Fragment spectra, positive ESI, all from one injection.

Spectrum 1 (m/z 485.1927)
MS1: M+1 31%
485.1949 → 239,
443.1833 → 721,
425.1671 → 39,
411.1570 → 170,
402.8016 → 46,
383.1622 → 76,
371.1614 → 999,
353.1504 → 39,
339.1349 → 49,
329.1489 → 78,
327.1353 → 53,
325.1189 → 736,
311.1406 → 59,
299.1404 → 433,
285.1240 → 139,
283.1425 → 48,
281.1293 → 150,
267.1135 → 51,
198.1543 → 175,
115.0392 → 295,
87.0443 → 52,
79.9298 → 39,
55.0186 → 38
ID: Candidate ion formulas, none certain: C25H29N2O8+ (86% of fragment height). Under C25H29N2O8+: main product ions: 443.1833 C23H27N2O7+, 411.1570 C22H23N2O6+, 383.1622 C21H23N2O5+, 371.1614 C20H23N2O5+, 339.1349 C19H19N2O4+, 327.1353 C18H19N2O4+, 325.1189 C18H17N2O4+, 311.1406 C18H19N2O3+, 299.1404 C17H19N2O3+, 285.1240 C16H17N2O3+, 281.1293 C17H17N2O2+, 267.1135 C16H15N2O2+, 115.0392 C5H7O3+, 87.0443 C4H7O2+. Observed at 72 s. Collision energy 30.

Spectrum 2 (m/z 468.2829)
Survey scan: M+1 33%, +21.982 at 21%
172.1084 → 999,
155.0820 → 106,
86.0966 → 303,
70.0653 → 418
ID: Best ion formula, uncertain: C22H38N5O6+. (p = 0.67). Observed at 95 s. Collision energy 30.
Assigned peaks: 172.1084 C7H14N3O2+; 155.0820 C7H11N2O2+; 86.0966 C5H12N+; 70.0653 C4H8N+

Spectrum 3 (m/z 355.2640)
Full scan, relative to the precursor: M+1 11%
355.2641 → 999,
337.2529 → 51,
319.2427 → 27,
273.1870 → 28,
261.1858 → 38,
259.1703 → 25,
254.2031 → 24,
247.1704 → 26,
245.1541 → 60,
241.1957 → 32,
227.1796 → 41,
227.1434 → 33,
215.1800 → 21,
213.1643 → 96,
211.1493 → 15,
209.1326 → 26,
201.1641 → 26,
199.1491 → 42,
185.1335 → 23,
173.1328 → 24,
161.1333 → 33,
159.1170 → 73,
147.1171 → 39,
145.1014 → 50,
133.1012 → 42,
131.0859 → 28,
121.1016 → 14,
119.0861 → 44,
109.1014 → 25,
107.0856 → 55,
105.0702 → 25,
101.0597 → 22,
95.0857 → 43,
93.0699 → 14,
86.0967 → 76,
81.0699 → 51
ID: Neutral losses: H2O to 337.2529, 2 H2O to 319.2427. By mass alone: 173.1328 C13H17+, 161.1333 C12H17+, 159.1170 C12H15+, 147.1171 C11H15+, 145.1014 C11H13+, 133.1012 C10H13+, 131.0859 C10H11+, 121.1016 C9H13+, 119.0861 C9H11+, 109.1014 C8H13+, 107.0856 C8H11+, 105.0702 C8H9+, 101.0597 C5H9O2+, 95.0857 C7H11+, 93.0699 C7H9+, 86.0967 C5H12N+, 81.0699 C6H9+. Possible markers: 86.0967 (leucine or isoleucine immonium). Observed at 137 s. Collision energy 30.

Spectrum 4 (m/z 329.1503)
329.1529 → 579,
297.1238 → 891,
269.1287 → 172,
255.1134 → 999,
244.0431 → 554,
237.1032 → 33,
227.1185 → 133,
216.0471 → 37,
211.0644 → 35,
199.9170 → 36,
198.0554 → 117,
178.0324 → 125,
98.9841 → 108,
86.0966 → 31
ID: Neutral losses: CH4O to 297.1238, C2H4O2 to 269.1287. Observed at 94 s. Collision energy 30.

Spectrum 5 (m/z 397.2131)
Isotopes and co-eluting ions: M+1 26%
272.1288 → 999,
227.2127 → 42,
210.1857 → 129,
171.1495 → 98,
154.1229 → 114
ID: Best ion formula, uncertain: C23H29N2O4+. A better scan would help confirm this. (p = 0.88). Observed at 94 s. Collision energy 30.
Assigned peaks: 272.1288 C16H18NO3+ loss of C7H11NO; 210.1857 C13H24NO+ loss of C10H5NO3; 171.1495 C9H19N2O+; 154.1229 C9H16NO+

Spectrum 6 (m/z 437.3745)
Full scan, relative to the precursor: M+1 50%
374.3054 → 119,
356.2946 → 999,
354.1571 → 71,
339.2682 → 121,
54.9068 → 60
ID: The ion is C26H49N2O3+. A better scan would help confirm this. Observed at 96 s. Collision energy 30.

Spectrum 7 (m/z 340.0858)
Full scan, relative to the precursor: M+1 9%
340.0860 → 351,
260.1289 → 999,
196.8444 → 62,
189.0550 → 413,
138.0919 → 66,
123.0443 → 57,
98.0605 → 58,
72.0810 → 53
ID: Neutral losses: SO3 to 260.1289. Candidate ion formulas, none certain: C15H18NO6S+ (86% of fragment height). The first would be C15H17NO6S as [M+H]+. Under C15H18NO6S+: fragments: 260.1289 C15H18NO3+, 189.0550 C11H9O3+, 138.0919 C8H12NO+, 123.0443 C7H7O2+, 98.0605 C5H8NO+, 72.0810 C4H10N+. Observed at 73 s. Collision energy 30.

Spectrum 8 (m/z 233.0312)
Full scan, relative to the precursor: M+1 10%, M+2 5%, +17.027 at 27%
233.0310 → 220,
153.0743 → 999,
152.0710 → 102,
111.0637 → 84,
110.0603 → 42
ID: The ion is C8H10NO5S+. The selected precursor is its M+1 isotope peak. Observed at 90 s. Collision energy 30.

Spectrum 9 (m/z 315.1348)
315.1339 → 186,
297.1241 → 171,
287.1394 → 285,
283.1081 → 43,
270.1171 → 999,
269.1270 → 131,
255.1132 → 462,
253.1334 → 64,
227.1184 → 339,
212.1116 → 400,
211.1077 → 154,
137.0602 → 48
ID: Likely formula C17H18N2O4 ([M+H]+, ion C17H19N2O4+). The spectrum may be mixed. Observed at 114 s. Collision energy 30.

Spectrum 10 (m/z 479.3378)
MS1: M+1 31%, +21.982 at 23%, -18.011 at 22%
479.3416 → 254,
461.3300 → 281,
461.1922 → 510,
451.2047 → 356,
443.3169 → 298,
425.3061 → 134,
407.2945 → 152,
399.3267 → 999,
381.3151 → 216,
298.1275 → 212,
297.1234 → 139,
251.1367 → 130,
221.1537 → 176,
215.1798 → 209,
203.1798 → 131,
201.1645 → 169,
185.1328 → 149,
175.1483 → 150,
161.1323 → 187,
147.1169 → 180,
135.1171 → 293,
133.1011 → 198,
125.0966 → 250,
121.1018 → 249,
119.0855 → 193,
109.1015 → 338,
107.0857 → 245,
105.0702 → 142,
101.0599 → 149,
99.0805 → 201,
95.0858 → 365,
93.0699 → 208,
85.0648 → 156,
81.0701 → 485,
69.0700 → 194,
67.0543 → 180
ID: Best ion formula, uncertain: C28H47O6+. (p = 0.89). Observed at 92 s. Collision energy 30.
Assigned peaks: 479.3416 C28H47O6+ (precursor); 443.3169 C28H43O4+ loss of 2 H2O; 425.3061 C28H41O3+ loss of 3 H2O; 407.2945 C28H39O2+ loss of H8O4; 399.3267 C27H43O2+ loss of CH4O4; 381.3151 C27H41O+ loss of CH6O5; 221.1537 C14H21O2+; 215.1798 C16H23+; 203.1798 C15H23+; 201.1645 C15H21+; 185.1328 C14H17+; 175.1483 C13H19+; 161.1323 C12H17+; 147.1169 C11H15+; 135.1171 C10H15+; 133.1011 C10H13+; 125.0966 C8H13O+; 121.1018 C9H13+; 119.0855 C9H11+; 109.1015 C8H13+; 107.0857 C8H11+; 105.0702 C8H9+; 101.0599 C5H9O2+; 99.0805 C6H11O+; 95.0858 C7H11+; 93.0699 C7H9+; 85.0648 C5H9O+; 81.0701 C6H9+; 69.0700 C5H9+; 67.0543 C5H7+

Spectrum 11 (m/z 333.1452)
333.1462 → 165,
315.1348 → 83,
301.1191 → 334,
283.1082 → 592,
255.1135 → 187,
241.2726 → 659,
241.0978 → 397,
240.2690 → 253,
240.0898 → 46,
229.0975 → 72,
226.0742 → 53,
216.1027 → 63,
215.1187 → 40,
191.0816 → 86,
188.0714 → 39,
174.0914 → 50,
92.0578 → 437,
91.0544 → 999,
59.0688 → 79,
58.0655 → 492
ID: Best ion formula, uncertain: C17H21N2O5+. A better scan would help confirm this. (p = 0.69) The spectrum may be mixed. Observed at 106 s. Collision energy 30.
Assigned peaks: 333.1462 C17H21N2O5+ (precursor); 315.1348 C17H19N2O4+ loss of H2O; 301.1191 C16H17N2O4+ loss of CH4O; 283.1082 C16H15N2O3+ loss of CH6O2; 255.1135 C15H15N2O2+ loss of C2H6O3; 241.0978 C14H13N2O2+ loss of C3H8O3; 229.0975 C13H13N2O2+ loss of C4H8O3; 216.1027 C13H14NO2+ loss of C4H7NO3; 191.0816 C10H11N2O2+ loss of C7H10O3; 174.0914 C11H12NO+ loss of C6H9NO4; 91.0544 C7H7+; 58.0655 C3H8N+

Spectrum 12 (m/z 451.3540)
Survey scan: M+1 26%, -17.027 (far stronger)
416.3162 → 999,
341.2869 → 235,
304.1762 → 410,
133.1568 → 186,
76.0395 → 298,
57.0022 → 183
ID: The ion is C26H47N2O4+. A better scan would help confirm this. (p = 0.94). Observed at 142 s. Collision energy 30.
Ranked candidates for C26H43NO4 [M+NH4]+: Glycolithocholic acid, CC(CCC(=O)NCC(=O)O)C1CCC2C3CCC4CC(O)CCC4(C)C3CCC12C, p=25%; not listed, p=75%
Assigned peaks: 416.3162 C26H42NO3+ loss of H2O + NH3; 76.0395 C2H6NO2+

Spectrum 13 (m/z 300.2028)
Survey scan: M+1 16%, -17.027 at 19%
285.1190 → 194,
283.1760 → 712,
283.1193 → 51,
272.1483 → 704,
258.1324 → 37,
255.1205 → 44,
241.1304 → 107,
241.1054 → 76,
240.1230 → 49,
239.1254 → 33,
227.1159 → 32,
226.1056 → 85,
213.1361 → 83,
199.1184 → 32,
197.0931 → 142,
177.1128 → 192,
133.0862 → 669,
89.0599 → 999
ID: [M+NH4]+ of C12H26O7; best candidate, uncertain: Hexaethylene glycol, OCCOCCOCCOCCOCCOCCO. A better scan would help confirm this. (p = 0.70). Observed at 105 s. Collision energy 30.
Ranked candidates for C12H26O7 [M+NH4]+: Hexaethylene glycol, OCCOCCOCCOCCOCCOCCO, p=70%; not listed, p=30%
Assigned peaks: 283.1760 C12H27O7+ loss of NH3; 133.0862 C6H13O3+ loss of C6H17NO4; 89.0599 C4H9O2+

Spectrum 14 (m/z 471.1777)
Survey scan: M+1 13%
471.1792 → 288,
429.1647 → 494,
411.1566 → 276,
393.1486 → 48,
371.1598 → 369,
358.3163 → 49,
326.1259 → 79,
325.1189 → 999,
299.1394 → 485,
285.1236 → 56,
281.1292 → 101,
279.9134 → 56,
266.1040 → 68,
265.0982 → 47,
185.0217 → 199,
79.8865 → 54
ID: Neutral losses: C2H4O2 to 411.1566, C6H10O4 to 325.1189. Observed at 125 s. Collision energy 30.

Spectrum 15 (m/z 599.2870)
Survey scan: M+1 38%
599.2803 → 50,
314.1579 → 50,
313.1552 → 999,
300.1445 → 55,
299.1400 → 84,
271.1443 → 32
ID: [M+H]+ of C34H38N4O6; a weak lead is C=CC1=C(C)C(=Cc2[nH]c(Cc3[nH]c(C=C4NC(=O)C(C=C)=C4C)c(C)c3CCC(=O)OC)c(CCC(=O)O)c2C)NC1=O or something close to it. Class: Tetrapyrroles and derivatives. (p = 0.51). Observed at 90 s. Collision energy 30.
Ranked candidates for C34H38N4O6 [M+H]+: C=CC1=C(C)C(=Cc2[nH]c(Cc3[nH]c(C=C4NC(=O)C(C)=C4C=C)c(C)c3CCC(=O)O)c(CCC(=O)OC)c2C)NC1=O, p=21%; C=CC1=C(C)C(=Cc2[nH]c(Cc3[nH]c(C=C4NC(=O)C(C)=C4C=C)c(C)c3CCC(=O)OC)c(CCC(=O)O)c2C)NC1=O, p=7%; C=CC1=C(C)C(=O)NC1=Cc1[nH]c(Cc2[nH]c(C=C3NC(=O)C(C)=C3C=C)c(C)c2CCC(=O)OC)c(CCC(=O)O)c1C, p=7%; COc1cc(-c2ccc(N(C)CCN(C)c3ccc(-c4cc(OC)c(C(C)=O)c(OC)c4)nc3)cn2)cc(OC)c1C(C)=O, p=6%; C=CC1=C(C)C(=Cc2[nH]c(Cc3[nH]c(C=C4NC(=O)C(C=C)=C4C)c(C)c3CCC(=O)OC)c(CCC(=O)O)c2C)NC1=O, p=4%; not listed, p=55%
Assigned peaks: 313.1552 C18H21N2O3+; 300.1445 C14H22NO6+; 299.1400 C17H19N2O3+

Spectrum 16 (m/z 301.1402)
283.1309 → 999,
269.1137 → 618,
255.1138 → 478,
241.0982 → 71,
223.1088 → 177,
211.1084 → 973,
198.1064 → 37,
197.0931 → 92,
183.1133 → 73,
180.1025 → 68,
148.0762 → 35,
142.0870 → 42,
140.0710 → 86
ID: Likely formula C13H20N2O6 ([M+H]+, ion C13H21N2O6+). (p = 0.93). Observed at 158 s. Collision energy 30.
Assigned peaks: 269.1137 C12H17N2O5+ loss of CH4O; 223.1088 C11H15N2O3+ loss of C2H6O3; 211.1084 C10H15N2O3+ loss of C3H6O3; 197.0931 C9H13N2O3+ loss of C4H8O3; 183.1133 C9H15N2O2+ loss of C4H6O4; 180.1025 C10H14NO2+ loss of C3H7NO4; 142.0870 C7H12NO2+ loss of C6H9NO4; 140.0710 C7H10NO2+ loss of C6H11NO4

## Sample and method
Sample origin: Homo sapiens
Acquired on: Thermo Q Exactive Plus Orbitrap
Run details: time: time point 12; material: jejunum lumen supernatant; method: HILIC, positive mode; factor: Time point 12
Data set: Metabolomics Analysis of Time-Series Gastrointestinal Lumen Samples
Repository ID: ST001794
